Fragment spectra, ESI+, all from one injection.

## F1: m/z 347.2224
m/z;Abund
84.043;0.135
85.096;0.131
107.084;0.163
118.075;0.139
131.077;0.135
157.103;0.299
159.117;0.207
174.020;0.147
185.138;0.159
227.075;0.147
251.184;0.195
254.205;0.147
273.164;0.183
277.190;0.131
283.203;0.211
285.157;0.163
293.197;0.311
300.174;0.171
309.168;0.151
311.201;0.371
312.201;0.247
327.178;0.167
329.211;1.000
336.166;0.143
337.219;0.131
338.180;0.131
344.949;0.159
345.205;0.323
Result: Ion formula C21H31O4+; adduct and structure open. It comes off at 219 s.

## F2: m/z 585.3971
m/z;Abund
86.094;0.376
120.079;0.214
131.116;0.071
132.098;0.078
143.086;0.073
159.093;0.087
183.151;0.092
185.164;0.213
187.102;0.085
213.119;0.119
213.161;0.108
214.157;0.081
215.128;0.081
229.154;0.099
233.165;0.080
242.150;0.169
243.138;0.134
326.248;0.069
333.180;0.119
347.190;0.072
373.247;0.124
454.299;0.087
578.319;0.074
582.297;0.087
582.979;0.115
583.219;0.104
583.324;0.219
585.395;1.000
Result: Best ion formula, uncertain: C28H53N6O7+. It comes off at 219 s.

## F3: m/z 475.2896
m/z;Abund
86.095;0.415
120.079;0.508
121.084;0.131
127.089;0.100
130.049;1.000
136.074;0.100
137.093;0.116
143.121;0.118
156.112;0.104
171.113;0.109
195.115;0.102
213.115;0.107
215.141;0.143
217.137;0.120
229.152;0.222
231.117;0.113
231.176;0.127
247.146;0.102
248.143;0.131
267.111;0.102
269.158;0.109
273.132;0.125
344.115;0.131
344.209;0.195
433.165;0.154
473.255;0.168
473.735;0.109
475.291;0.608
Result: Fragments with one fitting formula: 156.112 C7H14N3O+, 130.049 C5H8NO3+. It comes off at 220 s.

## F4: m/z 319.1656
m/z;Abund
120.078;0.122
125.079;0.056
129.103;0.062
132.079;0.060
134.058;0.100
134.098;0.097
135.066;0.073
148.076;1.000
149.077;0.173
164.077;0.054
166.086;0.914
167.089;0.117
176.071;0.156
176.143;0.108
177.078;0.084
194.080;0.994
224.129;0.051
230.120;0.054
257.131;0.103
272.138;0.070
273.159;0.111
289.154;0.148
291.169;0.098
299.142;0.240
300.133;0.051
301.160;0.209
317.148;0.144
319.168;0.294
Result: Ion C17H23N2O4+, likely [M+H]+ of C17H22N2O4; structure open. A better scan would help confirm this. It comes off at 220 s.
Assigned peaks: 129.103 = C6H13N2O+ | 135.066 = C5H11O4+ | 148.076 = C9H10NO+ | 166.086 = C9H12NO2+ | 176.143 = C12H18N+ | 194.080 = C10H12NO3+ | 273.159 = C16H21N2O2+ | 289.154 = C16H21N2O3+ | 291.169 = C16H23N2O3+ | 319.168 = C17H23N2O4+ precursor
Ranked candidates for C17H22N2O4 [M+H]+: CCc1c(Cc2[nH]c(C(=O)O)c(C)c2CC)[nH]c(C(=O)O)c1C, p=11% | other, p=89%

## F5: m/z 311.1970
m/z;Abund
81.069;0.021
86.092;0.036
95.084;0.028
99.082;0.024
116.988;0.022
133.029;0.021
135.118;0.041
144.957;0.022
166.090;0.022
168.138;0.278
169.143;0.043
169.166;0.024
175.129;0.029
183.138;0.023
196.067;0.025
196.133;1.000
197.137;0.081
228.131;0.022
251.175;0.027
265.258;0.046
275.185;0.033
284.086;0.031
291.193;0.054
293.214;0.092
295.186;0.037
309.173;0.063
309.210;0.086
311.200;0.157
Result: Ion C16H27N2O4+, likely [M+H]+ of C16H26N2O4; structure open. A better scan would help confirm this. It comes off at 222 s.
Assigned peaks: 168.138 = C10H18NO+ | 196.133 = C11H18NO2+

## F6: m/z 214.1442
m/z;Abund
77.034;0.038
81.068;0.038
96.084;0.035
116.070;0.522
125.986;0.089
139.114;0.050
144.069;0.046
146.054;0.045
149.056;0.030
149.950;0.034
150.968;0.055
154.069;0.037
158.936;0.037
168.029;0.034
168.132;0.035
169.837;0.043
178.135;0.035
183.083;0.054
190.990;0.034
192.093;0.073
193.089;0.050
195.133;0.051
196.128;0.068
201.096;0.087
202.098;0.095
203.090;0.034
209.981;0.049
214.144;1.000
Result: Best ion formula, uncertain: C11H20NO3+. It comes off at 223 s.
Assigned peaks: 116.070 = C5H10NO2+ | 214.144 = C11H20NO3+ precursor

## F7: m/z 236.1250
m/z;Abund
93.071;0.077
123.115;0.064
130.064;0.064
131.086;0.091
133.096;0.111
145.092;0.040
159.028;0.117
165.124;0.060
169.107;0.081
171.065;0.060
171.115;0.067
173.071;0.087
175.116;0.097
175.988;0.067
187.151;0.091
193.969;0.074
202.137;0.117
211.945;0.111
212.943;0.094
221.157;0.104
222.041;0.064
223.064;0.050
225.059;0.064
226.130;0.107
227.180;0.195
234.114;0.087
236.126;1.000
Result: Best ion formula, uncertain: C11H19NNaO3+. This ion alone may not settle the call. It comes off at 224 s.

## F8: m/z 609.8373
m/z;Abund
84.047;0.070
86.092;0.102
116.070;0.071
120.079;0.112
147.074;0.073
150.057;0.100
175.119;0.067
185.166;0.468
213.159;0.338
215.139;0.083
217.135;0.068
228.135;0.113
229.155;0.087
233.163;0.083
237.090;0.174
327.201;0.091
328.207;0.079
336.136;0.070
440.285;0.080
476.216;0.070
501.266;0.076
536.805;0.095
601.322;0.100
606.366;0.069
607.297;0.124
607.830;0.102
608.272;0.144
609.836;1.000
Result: Fragments with one fitting formula: 116.070 C5H10NO2+. It comes off at 225 s.

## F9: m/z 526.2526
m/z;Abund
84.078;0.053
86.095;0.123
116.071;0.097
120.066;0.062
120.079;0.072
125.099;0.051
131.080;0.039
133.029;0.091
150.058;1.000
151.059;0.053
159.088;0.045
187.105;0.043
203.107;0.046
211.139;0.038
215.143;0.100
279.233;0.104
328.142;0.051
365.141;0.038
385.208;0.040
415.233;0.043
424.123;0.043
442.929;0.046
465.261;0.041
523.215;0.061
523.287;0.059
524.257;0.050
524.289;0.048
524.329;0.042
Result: Best ion formula, uncertain: C24H40N5O4S2+. It comes off at 225 s.
Assigned peaks: 116.071 = C5H10NO2+ | 133.029 = C8H5O2+ | 150.058 = C5H12NO2S+ | 203.107 = C13H15O2+ | 215.143 = C15H19O+ | 328.142 = C13H22N5O3S+ | 385.208 = C18H33N4OS2+
Ranked candidates for C24H39N5O4S2 [M+H]+: CCNCCCS(=O)(=O)NCC1(c2ccccc2)SC(NC(=O)C(C)(C)C)=NN1C(=O)C(C)(C)C (in silico), p=11% | CN(C)CCCS(=O)(=O)NCC1(c2ccccc2)SC(NC(=O)C(C)(C)C)=NN1C(=O)C(C)(C)C, p=3% | other, p=86%

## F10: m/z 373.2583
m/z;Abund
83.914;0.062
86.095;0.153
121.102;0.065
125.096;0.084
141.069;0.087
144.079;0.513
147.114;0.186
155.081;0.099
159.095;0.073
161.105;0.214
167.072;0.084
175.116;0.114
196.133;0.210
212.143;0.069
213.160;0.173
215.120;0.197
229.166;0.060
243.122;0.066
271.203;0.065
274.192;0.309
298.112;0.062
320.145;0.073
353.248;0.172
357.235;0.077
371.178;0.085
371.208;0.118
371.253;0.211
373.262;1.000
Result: Fragments with one fitting formula: 155.081 C7H11N2O2+, 141.069 C11H9+, 125.096 C8H13O+. It comes off at 226 s.

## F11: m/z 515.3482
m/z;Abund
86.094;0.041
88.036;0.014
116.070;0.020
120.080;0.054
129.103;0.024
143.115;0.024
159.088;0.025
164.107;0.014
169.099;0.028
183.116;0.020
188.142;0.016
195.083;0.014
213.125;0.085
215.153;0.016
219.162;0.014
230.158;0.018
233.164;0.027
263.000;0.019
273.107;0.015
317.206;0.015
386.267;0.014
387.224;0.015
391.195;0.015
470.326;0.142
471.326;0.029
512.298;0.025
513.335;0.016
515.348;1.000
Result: Mass differences fit CH3NO to 470.326. Fragments with one fitting formula: 164.107 C10H14NO+, 129.103 C6H13N2O+, 120.080 C8H10N+, 116.070 C5H10NO2+. It comes off at 228 s.

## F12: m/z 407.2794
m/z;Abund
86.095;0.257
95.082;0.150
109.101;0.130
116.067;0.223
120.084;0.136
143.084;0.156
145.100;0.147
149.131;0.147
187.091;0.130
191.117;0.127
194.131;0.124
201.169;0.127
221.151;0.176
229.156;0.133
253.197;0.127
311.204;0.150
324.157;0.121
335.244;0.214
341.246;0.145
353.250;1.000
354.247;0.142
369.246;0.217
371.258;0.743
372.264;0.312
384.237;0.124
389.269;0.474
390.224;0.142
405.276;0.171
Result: Mass differences fit H2O to 389.269, 2 H2O to 371.258. Fragments with one fitting formula: 145.100 C11H13+, 109.101 C8H13+. It comes off at 229 s.

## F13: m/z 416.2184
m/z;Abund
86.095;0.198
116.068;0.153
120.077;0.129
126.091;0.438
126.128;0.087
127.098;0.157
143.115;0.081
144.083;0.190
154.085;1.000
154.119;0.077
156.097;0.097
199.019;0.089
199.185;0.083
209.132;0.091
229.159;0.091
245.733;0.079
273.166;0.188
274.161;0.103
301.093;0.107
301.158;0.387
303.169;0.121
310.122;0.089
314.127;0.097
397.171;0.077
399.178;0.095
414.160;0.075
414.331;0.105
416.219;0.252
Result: Best ion formula, uncertain: C22H30N3O5+. It comes off at 229 s.
Assigned peaks: 120.077 = C3H10N3O2+ | 126.091 = C7H12NO+ | 126.128 = C8H16N+ | 154.085 = C8H12NO2+ | 209.132 = C16H17+ | 229.159 = C16H21O+ | 301.093 = C16H15NO5+• | 303.169 = C17H23N2O3+ | 314.127 = C20H16N3O+ | 416.219 = C22H30N3O5+ precursor

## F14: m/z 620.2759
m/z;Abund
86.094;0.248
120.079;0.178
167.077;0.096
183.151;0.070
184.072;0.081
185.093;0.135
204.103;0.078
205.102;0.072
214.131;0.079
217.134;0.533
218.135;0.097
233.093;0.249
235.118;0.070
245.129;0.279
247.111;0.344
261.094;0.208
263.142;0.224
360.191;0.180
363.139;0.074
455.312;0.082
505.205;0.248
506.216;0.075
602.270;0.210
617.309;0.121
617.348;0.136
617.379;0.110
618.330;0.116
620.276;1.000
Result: Ion C29H42N5O8S+, likely [M+H]+ of C29H41N5O8S; structure open. Class: Polypeptides. A better scan would help confirm this. It comes off at 230 s.
Assigned peaks: 184.072 = C7H10N3O3+ | 217.134 = C13H17N2O+ | 235.118 = C11H15N4O2+ | 261.094 = C15H17O2S+ | 455.312 = C27H41N3O3+• | 505.205 = C27H29N4O6+ | 620.276 = C29H42N5O8S+ precursor
Ranked candidates for C29H41N5O8S [M+H]+: CSCCC(NC(=O)C(N)CCC(=O)O)C(=O)N1CCCC1C(=O)NC(Cc1ccccc1)C(=O)N1CCCC1C(=O)O (in silico), p=21% | other, p=79%

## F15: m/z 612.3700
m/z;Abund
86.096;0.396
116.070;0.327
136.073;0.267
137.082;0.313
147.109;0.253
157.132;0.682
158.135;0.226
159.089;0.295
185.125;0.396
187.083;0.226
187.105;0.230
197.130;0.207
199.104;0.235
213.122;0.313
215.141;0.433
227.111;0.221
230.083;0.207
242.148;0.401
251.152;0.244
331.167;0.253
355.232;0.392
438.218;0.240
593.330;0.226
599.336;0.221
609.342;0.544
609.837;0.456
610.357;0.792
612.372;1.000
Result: Fragments with one fitting formula: 116.070 C5H10NO2+, 86.096 C5H12N+. It comes off at 231 s.

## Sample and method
Organism or sample type: Mus musculus
MS platform: maXis
Genotype: Iga knockout
Antibiotics: none
Material: feces
Method: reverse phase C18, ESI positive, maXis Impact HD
Time: 6 months
Strain: C57Bl/6
Health: NASH, obesity, no IgA
Treatment: high-fat diet
Extract: ethanol-water (9:1)
Data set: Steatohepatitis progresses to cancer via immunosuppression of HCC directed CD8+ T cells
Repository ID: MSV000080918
